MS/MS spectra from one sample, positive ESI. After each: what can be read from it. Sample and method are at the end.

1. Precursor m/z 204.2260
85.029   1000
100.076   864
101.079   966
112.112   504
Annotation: The ion is C10H27N4+. What was isolated is the M+1 isotope of that ion. The spectrum may be mixed. Elutes at 7.1 min. CE 50.

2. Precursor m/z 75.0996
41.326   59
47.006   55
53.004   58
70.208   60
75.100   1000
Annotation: The ion is C4H12N+. What was isolated is the M+1 isotope of that ion. Elutes at 7.1 min. CE 50.

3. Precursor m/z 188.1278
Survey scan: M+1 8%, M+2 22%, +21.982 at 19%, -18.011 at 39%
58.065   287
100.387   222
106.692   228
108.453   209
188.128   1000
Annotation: The ion is C9H18NO3+. A better scan would help confirm this. Elutes at 7.1 min. CE 50.

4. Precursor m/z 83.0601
42.034   1000 C2H4N+ loss of C2H3N
50.636   31
83.060   199 C4H7N2+ (precursor)
Annotation: The ion is C4H7N2+. A better scan would help confirm this. Elutes at 7.2 min. CE 50.

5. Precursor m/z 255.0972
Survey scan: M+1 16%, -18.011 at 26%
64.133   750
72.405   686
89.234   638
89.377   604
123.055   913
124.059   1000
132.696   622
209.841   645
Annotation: Tentative composition C11H15N2O5+. Much of the strong signal is not assigned to this ion. Elutes at 7.1 min. CE 50.

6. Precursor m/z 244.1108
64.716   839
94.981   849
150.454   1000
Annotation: Tentative composition C10H18N3O2S+. A better scan would help confirm this. Much of the strong signal is not assigned to this ion. Elutes at 7.1 min. CE 50.

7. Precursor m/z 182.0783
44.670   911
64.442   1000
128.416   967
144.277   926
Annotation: Tentative composition C7H13NNaO3+. A better scan would help confirm this. Much of the strong signal is not assigned to this ion. The spectrum may be mixed. Elutes at 7.1 min. CE 50.

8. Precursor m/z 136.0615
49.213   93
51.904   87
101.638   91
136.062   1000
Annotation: The ion is C5H6N5+. A better scan would help confirm this. Elutes at 7.1 min. CE 50.

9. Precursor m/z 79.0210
53.303   37
59.641   41
61.011   115 C2H5S+ loss of H2O
62.319   39
63.998   190
79.021   1000 C2H7OS+ (precursor)
Annotation: [M+H]+ of C2H6OS, probably Dimethyl sulfoxide, C[S+](C)[O-]. Elutes at 7.2 min. CE 50.
Ranked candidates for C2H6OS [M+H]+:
Dimethyl sulfoxide, C[S+](C)[O-] (0.90)
other (0.10)

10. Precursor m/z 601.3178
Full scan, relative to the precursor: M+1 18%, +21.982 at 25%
70.065   1000 C4H8N+
70.081   162
86.096   150 C5H12N+
169.097   249 C8H13N2O2+
283.880   160
302.134   342 C12H20N3O6+
388.435   171
Annotation: C26H45N6O10+; most likely C26H44N6O10 as [M+H]+. No structure assigned. A better scan would help confirm this. Elutes at 7.2 min. CE 50.

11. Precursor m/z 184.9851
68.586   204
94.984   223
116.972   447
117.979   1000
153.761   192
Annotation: Likely inorganic or metal-containing ion. A better scan would help confirm this. Elutes at 7.1 min. CE 50.

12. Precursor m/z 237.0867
58.945   143
79.994   144
146.060   1000 C9H8NO+ loss of C2H5NO3
150.232   155
Annotation: The ion is C11H13N2O4+. Elutes at 7.2 min. CE 50.
Ranked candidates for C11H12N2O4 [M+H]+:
Formylkynurenine, NC(CC(=O)c1ccccc1NC=O)C(=O)O (0.28)
other (0.72)

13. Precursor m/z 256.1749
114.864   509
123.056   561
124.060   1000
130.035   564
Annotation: Tentative composition C10H26NO6+. This ion alone may not settle the call. The spectrum may be mixed. Elutes at 7.1 min. CE 50.

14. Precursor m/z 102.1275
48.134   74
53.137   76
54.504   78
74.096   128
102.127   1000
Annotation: The ion is C6H16N+. A better scan would help confirm this. Elutes at 7.2 min. CE 50.

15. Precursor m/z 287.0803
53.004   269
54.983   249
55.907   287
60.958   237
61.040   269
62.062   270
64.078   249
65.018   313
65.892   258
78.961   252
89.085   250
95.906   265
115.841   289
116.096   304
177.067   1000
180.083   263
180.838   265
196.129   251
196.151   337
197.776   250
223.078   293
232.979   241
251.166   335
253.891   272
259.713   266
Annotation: Tentative composition C9H21O6P2+. A better scan would help confirm this. Much of the strong signal is not assigned to this ion. The spectrum may be mixed. Elutes at 7.1 min. CE 50.

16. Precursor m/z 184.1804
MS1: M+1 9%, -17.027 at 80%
72.081   1000 C4H10N+
113.107   402 C6H13N2+ loss of C4H9N
139.122   549 C8H15N2+ loss of C2H7N
147.055   495
Annotation: C10H22N3+; most likely C10H21N3 as [M+H]+. No structure assigned. Elutes at 7.1 min. CE 50.

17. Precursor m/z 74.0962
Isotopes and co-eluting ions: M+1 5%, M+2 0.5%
46.065   122 C2H8N+ loss of C2H4
56.049   6
74.096   1000 C4H12N+ (precursor)
Annotation: The ion is C4H12N+. Possibly formed in the source. Elutes at 7.1 min. CE 50.

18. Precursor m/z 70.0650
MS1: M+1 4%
43.054   9 C3H7+ loss of HCN
68.049   7
70.065   1000 C4H8N+ (precursor)
Annotation: The ion is C4H8N+. Elutes at 7.1 min. CE 50.

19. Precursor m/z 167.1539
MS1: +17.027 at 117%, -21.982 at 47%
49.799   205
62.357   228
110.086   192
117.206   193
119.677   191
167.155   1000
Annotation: The ion is C10H19N2+. This ion alone may not settle the call. Much of the strong signal is not assigned to this ion. Elutes at 7.2 min. CE 50.

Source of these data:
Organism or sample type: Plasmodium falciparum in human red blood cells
Instrument: Thermo Orbitrap Exploris 240
Material: red blood cells
Dose: 41 µM
Health: infected
Strain: PfD7-GFP
Time: 12 h
Sample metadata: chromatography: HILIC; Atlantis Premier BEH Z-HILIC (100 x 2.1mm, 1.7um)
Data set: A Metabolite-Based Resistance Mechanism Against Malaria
